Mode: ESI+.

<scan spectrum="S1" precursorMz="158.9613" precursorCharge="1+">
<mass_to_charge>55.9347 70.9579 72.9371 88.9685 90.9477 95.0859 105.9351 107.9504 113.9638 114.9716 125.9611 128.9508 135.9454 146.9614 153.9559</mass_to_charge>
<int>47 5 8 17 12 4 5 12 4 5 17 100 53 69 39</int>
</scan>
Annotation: Likely inorganic or metal-containing ion. tR 1.7 min.

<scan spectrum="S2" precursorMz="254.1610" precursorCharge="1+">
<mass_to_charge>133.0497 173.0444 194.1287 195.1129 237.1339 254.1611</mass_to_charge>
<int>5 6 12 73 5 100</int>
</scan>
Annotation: [M+H]+ of C11H19N5O2; a weak lead is Verpacamide A, NC(N)=NCCCC1NC(=O)C2CCCN2C1=O or something close to it. tR 1.7 min.
Possible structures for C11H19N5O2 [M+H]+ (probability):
- Verpacamide A, NC(N)=NCCCC1NC(=O)C2CCCN2C1=O: 0.58
- none of these: 0.42
Fragment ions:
- 254.1611 C11H20N5O2+ (precursor)
- 237.1339 C11H17N4O2+
- 195.1129 C10H15N2O2+
- 194.1287 C10H16N3O+

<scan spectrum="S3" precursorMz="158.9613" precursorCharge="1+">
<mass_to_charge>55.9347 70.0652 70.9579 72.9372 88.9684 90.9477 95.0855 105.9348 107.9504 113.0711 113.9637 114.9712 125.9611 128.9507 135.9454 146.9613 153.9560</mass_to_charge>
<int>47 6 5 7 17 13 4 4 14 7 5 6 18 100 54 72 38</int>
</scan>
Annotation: Likely inorganic or metal-containing ion. tR 1.7 min.

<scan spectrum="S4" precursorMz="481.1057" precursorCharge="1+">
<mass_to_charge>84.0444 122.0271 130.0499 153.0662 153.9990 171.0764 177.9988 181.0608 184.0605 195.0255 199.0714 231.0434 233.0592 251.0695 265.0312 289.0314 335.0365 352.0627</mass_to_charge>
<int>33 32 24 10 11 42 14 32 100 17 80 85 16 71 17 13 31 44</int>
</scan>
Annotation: Likely formula C16H24N4O9S2 ([M+H]+, ion C16H25N4O9S2+). tR 1.8 min.
Fragment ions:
- 352.0627 C11H18N3O6S2+
- 335.0365 C11H15N2O6S2+
- 289.0314 C10H13N2O4S2+
- 199.0714 C8H11N2O4+
- 184.0605 C8H10NO4+
- 181.0608 C8H9N2O3+
- 171.0764 C7H11N2O3+
- 153.0662 C7H9N2O2+
- 130.0499 C5H8NO3+
- 122.0271 C3H8NO2S+
- 84.0444 C4H6NO+

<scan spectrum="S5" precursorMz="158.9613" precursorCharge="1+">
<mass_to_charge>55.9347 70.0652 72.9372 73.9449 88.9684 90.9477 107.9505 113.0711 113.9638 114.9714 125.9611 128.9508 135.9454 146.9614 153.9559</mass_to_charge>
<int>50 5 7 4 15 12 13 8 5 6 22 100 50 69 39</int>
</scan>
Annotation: Likely inorganic or metal-containing ion. tR 1.8 min.

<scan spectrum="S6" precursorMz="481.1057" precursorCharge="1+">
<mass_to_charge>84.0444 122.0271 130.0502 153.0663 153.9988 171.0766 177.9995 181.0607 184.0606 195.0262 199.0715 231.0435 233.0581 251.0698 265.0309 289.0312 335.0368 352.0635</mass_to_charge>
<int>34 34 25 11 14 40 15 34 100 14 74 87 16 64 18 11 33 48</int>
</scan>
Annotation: Likely formula C16H24N4O9S2 ([M+H]+, ion C16H25N4O9S2+). tR 1.8 min.
Fragment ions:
- 352.0635 C11H18N3O6S2+
- 335.0368 C11H15N2O6S2+
- 199.0715 C8H11N2O4+
- 184.0606 C8H10NO4+
- 181.0607 C8H9N2O3+
- 177.9995 C5H8NO2S2+
- 171.0766 C7H11N2O3+
- 153.0663 C7H9N2O2+
- 130.0502 C5H8NO3+
- 122.0271 C3H8NO2S+
- 84.0444 C4H6NO+

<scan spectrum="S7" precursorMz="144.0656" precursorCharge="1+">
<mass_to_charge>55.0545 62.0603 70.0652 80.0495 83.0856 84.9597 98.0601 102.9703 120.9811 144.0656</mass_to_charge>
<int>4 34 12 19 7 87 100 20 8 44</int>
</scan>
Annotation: The ion is C6H10NO3+. Class: Carboxylic acids and derivatives. tR 1.8 min.
Possible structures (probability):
- Aminoadipate, NC(CCCC(=O)O)C(=O)O as [M+H-H2O]+: 0.30
- O=C1CCCC(C(=O)O)N1 as [M+H]+: 0.10
- none of these: 0.60
Fragment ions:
- 144.0656 C6H10NO3+ (precursor)
- 98.0601 C5H8NO+
- 80.0495 C5H6N+
- 70.0652 C4H8N+
- 62.0603 C2H8NO+
- 55.0545 C4H7+

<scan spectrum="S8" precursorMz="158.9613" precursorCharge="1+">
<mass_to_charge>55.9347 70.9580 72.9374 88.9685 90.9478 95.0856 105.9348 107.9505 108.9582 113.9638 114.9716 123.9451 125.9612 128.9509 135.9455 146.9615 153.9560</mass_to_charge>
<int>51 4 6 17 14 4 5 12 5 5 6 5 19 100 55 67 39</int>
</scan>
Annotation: Likely inorganic or metal-containing ion. tR 1.9 min.

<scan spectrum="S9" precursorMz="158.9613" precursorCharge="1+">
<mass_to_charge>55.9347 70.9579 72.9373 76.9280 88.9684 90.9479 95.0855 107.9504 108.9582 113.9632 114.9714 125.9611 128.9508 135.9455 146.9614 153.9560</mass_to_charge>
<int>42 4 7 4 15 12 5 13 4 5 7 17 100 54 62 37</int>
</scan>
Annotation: Likely inorganic or metal-containing ion. tR 1.9 min.

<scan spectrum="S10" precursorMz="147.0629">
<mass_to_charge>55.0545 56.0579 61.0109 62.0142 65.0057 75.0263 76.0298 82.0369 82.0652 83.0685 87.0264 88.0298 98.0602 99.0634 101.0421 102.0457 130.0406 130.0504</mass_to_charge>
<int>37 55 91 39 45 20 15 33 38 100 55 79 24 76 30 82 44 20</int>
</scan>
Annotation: Tentative composition C9H8NO+. The selected precursor is its M+1 isotope peak. tR 1.9 min.

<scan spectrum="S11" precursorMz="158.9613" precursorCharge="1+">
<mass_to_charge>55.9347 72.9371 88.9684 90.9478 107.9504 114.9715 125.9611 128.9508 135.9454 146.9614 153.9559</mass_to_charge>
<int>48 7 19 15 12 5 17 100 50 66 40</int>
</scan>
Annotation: Likely inorganic or metal-containing ion. tR 2.0 min.

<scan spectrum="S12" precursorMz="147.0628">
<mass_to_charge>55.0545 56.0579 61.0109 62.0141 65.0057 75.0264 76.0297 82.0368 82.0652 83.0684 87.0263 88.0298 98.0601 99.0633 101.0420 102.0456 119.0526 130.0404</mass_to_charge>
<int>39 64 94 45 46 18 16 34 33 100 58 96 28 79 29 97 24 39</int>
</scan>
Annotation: By mass alone: 82.0652 C5H8N+. tR 2.0 min.

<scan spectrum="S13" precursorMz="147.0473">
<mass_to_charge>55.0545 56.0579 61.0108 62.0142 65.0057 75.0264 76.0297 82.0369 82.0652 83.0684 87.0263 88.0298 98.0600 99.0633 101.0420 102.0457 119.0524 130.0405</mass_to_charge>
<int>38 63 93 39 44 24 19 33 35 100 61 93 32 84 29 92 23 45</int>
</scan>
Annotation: The ion is C6H11O2S+. This ion alone may not settle the call. Some main peaks are unassigned, so the spectrum may be mixed. tR 2.0 min.

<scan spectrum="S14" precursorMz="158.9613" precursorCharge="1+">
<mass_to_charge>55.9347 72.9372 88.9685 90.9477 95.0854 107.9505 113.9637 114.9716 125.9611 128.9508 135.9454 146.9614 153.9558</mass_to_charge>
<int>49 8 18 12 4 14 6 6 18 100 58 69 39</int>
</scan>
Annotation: Likely inorganic or metal-containing ion. tR 2.0 min.

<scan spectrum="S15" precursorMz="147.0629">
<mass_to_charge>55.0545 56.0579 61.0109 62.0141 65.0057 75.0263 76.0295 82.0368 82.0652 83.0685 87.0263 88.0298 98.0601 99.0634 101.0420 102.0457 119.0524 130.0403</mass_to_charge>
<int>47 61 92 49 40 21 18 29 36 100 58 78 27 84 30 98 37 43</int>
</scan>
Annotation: By mass alone: 82.0652 C5H8N+. tR 2.0 min.

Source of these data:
Organism: Arabidopsis thaliana
Mass spectrometer: Q Exactive
Genotype: tt4-2 mutant
Data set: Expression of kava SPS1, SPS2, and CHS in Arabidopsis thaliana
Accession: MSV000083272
